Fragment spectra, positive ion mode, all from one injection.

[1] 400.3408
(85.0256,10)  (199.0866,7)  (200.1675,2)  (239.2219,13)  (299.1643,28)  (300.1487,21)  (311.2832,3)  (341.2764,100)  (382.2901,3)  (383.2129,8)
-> Ion formula C23H46NO4+; adduct and structure open. This scan alone may not settle the call. Much of the strong signal is not assigned to this ion. RT = 438 s

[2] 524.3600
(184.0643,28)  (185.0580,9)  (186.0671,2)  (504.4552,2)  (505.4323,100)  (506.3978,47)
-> Best ion formula, uncertain: C26H53NO7P+. What was isolated is the M+2 isotope of that ion. RT = 468 s

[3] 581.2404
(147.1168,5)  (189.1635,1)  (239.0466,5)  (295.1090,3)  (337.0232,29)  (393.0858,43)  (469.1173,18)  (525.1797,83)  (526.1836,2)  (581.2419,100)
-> Losses from the precursor: C4H8 to 525.1797. Small ions: 147.1168 C11H15+. Tentative formulas, best first: C23H42NaO15+ (97% of fragment height); C29H43O8P2+ (97% of fragment height). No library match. RT = 479 s

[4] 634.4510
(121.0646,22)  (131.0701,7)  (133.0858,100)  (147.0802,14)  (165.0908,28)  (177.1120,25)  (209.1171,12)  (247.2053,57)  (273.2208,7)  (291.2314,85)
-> [M+NH4]+ of C33H60O10; best candidate, uncertain: Nonoxynol-9, CCCCCCCCCc1ccc(OCCOCCOCCOCCOCCOCCOCCOCCOCCO)cc1. Class: Phenol ethers. RT = 394 s.
Peak formulas, by exact mass: 291.2314 C19H31O2+; 273.2208 C19H29O+; 247.2053 C17H27O+; 209.1171 C12H17O3+; 177.1120 C8H17O4+; 165.0908 C10H13O2+; 147.0802 C10H11O+; 133.0858 C6H13O3+; 131.0701 C6H11O3+; 121.0646 C8H9O+
Possible structures for C33H60O10 [M+NH4]+ (probability): Nonoxynol-9, CCCCCCCCCc1ccc(OCCOCCOCCOCCOCCOCCOCCOCCOCCO)cc1 (0.52); CCC(C)CCC(CC)c1ccc(OCCOCCOCCOCCOCCOCCOCCOCCOCCO)cc1 (0.07); CCC(C)CC(C)(CC)c1ccc(OCCOCCOCCOCCOCCOCCOCCOCCOCCO)cc1 (0.06); CCCCCCC(C)(C)c1ccc(OCCOCCOCCOCCOCCOCCOCCOCCOCCO)cc1 (0.05); something else (0.30)

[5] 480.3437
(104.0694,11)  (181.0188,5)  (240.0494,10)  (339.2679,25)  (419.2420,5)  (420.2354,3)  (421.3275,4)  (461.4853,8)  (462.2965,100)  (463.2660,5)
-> Best ion formula, uncertain: C24H51NO6P+. This scan alone may not settle the call. RT = 495 s

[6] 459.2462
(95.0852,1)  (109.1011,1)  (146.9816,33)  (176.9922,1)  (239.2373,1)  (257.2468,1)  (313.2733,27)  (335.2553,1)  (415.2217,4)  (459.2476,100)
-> [M+Na]+ of C21H41O7P; a weak lead is C=COP(=O)(O)OCC(O)COC(=O)CCCCCCCCCCCCCCC or something close to it. RT = 458 s.
Peak formulas, by exact mass: 459.2476 C21H41NaO7P+ (precursor); 313.2733 C19H37O3+; 146.9816 C2H5NaO4P+
Possible structures for C21H41O7P [M+Na]+ (probability): C=COP(=O)(O)OCC(O)COC(=O)CCCCCCCCCCCCCCC (0.25); CCCCCCCCCCCCCCCC(=O)OCC(O)COP1(=O)OCCO1 (in silico) (0.10); something else (0.65)

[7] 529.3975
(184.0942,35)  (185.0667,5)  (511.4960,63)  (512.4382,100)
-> Best ion formula, uncertain: C32H53N2O4+. This scan alone may not settle the call. Much of the strong signal is not assigned to this ion. RT = 472 s

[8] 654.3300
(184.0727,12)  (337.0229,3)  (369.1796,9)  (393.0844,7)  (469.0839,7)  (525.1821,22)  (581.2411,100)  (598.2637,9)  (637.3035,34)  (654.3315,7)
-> Best ion formula, uncertain: C33H54NO8P2+. RT = 475 s.
Peak formulas, by exact mass: 654.3315 C33H54NO8P2+ (precursor); 637.3035 C33H51O8P2+ loss of NH3; 581.2411 C29H43O8P2+ loss of C4H11N; 393.0844 C15H23O8P2+; 184.0727 C5H15NO4P+
Possible structures for C33H50O8P2 [M+NH4]+ (probability): CC(C)(C)c1ccc(OP2(=O)OCC3(CO2)COP(=O)(Oc2ccc(C(C)(C)C)cc2C(C)(C)C)OC3)c(C(C)(C)C)c1 (0.33); something else (0.67)

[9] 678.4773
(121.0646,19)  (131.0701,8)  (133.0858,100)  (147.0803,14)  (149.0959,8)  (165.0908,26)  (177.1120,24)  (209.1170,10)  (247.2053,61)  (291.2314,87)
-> [M+NH4]+ of C35H64O11; a weak lead is CCCCCCCCCc1ccc(OCCOCCOCCOCCOCCOCCOCCOCCOCCOCCO)cc1 or something close to it. RT = 389 s.
Peak formulas, by exact mass: 291.2314 C19H31O2+; 247.2053 C17H27O+; 209.1170 C12H17O3+; 177.1120 C8H17O4+; 165.0908 C10H13O2+; 149.0959 C10H13O+; 147.0803 C10H11O+; 133.0858 C6H13O3+; 131.0701 C6H11O3+; 121.0646 C8H9O+
Possible structures for C35H64O11 [M+NH4]+ (probability): CCCCCCCCCc1ccc(OCCOCCOCCOCCOCCOCCOCCOCCOCCOCCO)cc1 (0.34); CC(C)CC(C)CC(C)c1ccc(OCCOCCOCCOCCOCCOCCOCCOCCOCCOCCO)cc1 (0.06); CCC(C)CCC(CC)c1ccc(OCCOCCOCCOCCOCCOCCOCCOCCOCCOCCO)cc1 (0.06); CCCCCCC(C)(C)c1ccc(OCCOCCOCCOCCOCCOCCOCCOCCOCCOCCO)cc1 (0.04); CC(C)CCCCCCc1ccc(OCCOCCOCCOCCOCCOCCOCCOCCOCCOCCO)cc1 (0.03); something else (0.47)

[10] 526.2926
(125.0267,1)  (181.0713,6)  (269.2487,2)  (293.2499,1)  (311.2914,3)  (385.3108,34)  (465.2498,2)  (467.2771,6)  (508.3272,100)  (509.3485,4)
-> Ion formula C27H45NO7P+; adduct and structure open. This scan alone may not settle the call. RT = 406 s

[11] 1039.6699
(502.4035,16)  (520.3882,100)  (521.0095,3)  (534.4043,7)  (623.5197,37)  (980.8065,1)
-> Best ion formula, uncertain: C52H101N2O14P2+. This scan alone may not settle the call. Much of the strong signal is not assigned to this ion. RT = 413 s

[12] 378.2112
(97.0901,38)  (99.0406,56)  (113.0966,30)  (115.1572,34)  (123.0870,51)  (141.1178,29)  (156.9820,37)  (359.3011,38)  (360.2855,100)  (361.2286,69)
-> Best ion formula, uncertain: C17H32NO8+. This scan alone may not settle the call. Much of the strong signal is not assigned to this ion. RT = 428 s

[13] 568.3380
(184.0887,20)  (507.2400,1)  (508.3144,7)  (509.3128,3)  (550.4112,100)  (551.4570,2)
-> Ion formula C30H51NO7P+; adduct and structure open. This scan alone may not settle the call. Much of the strong signal is not assigned to this ion. RT = 402 s

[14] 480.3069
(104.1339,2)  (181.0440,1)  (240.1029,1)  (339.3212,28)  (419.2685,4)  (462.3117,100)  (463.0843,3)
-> Ion formula C23H47NO7P+; adduct and structure open. This scan alone may not settle the call. Much of the strong signal is not assigned to this ion. RT = 483 s

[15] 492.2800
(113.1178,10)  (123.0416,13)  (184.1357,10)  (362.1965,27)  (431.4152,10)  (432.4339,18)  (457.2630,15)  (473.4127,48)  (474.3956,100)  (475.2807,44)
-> Best ion formula, uncertain: C23H42NO10+. This scan alone may not settle the call. RT = 391 s

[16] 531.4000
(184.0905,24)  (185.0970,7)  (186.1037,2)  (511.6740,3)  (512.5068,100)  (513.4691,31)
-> Best ion formula, uncertain: C33H55O5+. This scan alone may not settle the call. Much of the strong signal is not assigned to this ion. RT = 466 s

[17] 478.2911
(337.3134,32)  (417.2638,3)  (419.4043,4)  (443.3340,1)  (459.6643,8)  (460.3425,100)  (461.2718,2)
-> Ion formula C23H45NO7P+; adduct and structure open. This scan alone may not settle the call. Much of the strong signal is not assigned to this ion. RT = 432 s

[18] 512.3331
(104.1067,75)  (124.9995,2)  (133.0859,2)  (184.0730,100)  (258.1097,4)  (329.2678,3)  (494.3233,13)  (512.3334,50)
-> A weak lead: LPC 16:0;O, C24H50NO8P, [M+H]+. RT = 402 s.
Peak formulas, by exact mass: 512.3334 C24H51NO8P+ (precursor); 494.3233 C24H49NO7P+ loss of H2O; 258.1097 C8H21NO6P+; 184.0730 C5H15NO4P+; 104.1067 C5H14NO+

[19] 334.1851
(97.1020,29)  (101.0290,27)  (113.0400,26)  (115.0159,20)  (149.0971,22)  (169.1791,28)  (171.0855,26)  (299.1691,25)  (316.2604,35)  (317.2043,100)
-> Ion formula C15H28NO7+; adduct and structure open. This scan alone may not settle the call. Much of the strong signal is not assigned to this ion. RT = 386 s

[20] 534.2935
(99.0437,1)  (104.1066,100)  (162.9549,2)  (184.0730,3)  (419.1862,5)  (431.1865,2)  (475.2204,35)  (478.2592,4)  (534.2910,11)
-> A weak lead: LPC 16:0, C24H50NO7P, [M+K]+. RT = 460 s.
Peak formulas, by exact mass: 534.2910 C24H50KNO7P+ (precursor); 475.2204 C21H41KO7P+ loss of C3H9N; 104.1066 C5H14NO+

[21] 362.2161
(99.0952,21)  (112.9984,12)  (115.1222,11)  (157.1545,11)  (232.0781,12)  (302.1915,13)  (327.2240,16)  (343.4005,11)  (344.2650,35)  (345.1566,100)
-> Ion formula C17H32NO7+; adduct and structure open. This scan alone may not settle the call. Much of the strong signal is not assigned to this ion. RT = 424 s

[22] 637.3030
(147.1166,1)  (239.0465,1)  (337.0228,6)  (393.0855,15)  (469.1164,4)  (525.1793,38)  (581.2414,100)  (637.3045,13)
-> Best ion formula, uncertain: C33H51O8P2+. This ion alone may not settle the call. RT = 481 s.
Peak formulas, by exact mass: 637.3045 C33H51O8P2+ (precursor); 581.2414 C29H43O8P2+ loss of C4H8; 525.1793 C25H35O8P2+; 469.1164 C21H27O8P2+; 393.0855 C15H23O8P2+; 337.0228 C11H15O8P2+

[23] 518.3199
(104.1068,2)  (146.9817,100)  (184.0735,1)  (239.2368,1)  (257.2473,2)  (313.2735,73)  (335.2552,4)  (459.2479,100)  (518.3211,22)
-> A weak lead: LPC 16:0, C24H50NO7P, [M+Na]+. RT = 436 s.
Peak formulas, by exact mass: 518.3211 C24H50NNaO7P+ (precursor); 459.2479 C21H41NaO7P+ loss of C3H9N; 313.2735 C19H37O3+; 146.9817 C2H5NaO4P+

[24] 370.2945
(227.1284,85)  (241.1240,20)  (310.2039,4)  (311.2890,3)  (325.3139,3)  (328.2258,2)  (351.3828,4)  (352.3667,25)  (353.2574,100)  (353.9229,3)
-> Best ion formula, uncertain: C21H40NO4+. This scan alone may not settle the call. RT = 434 s

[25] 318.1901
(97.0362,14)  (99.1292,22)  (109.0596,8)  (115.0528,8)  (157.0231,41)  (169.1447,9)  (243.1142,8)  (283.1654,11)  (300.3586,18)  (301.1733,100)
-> Ion formula C15H28NO6+; adduct and structure open. This scan alone may not settle the call. Much of the strong signal is not assigned to this ion. RT = 425 s

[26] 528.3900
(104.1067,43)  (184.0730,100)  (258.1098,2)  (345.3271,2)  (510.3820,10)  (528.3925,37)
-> Small ions: 104.1067 C5H14NO+. Possible markers: 104.1067 (choline). Tentative formulas, best first: C28H55N3O4P+ (94% of fragment height). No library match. RT = 465 s

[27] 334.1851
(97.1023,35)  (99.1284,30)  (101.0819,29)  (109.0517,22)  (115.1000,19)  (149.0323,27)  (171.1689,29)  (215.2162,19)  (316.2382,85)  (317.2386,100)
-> Ion formula C15H28NO7+; adduct and structure open. This scan alone may not settle the call. RT = 420 s

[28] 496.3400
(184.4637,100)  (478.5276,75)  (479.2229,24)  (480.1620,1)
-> Best ion formula, uncertain: C24H51NO7P+. This scan alone may not settle the call. Much of the strong signal is not assigned to this ion. RT = 435 s

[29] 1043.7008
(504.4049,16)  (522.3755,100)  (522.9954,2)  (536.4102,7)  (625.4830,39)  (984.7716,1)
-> Best ion formula, uncertain: C52H105N2O14P2+. This scan alone may not settle the call. Much of the strong signal is not assigned to this ion. RT = 470 s

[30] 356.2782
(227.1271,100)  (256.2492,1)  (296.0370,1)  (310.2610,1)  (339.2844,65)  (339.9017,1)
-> Best ion formula, uncertain: C20H38NO4+. RT = 387 s.
Peak formulas, by exact mass: 227.1271 C12H19O4+

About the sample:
Instrument: LTQ Velos ETD
Sample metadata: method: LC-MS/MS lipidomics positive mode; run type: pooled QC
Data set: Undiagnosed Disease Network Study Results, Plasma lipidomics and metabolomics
